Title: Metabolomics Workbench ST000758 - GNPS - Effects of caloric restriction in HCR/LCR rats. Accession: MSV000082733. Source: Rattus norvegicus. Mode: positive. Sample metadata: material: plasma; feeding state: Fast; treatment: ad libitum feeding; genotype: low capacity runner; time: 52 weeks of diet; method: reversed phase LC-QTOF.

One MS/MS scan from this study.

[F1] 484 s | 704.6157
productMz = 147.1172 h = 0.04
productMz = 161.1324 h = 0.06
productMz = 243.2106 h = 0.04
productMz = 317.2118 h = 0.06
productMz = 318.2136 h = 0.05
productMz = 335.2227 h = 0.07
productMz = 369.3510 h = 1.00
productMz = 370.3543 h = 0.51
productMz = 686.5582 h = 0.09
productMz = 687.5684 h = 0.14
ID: Tentatively the lipid Cer 42:1;O4 (C42H83NO5, [M+Na]+). Another ion of the same compound would help confirm this.
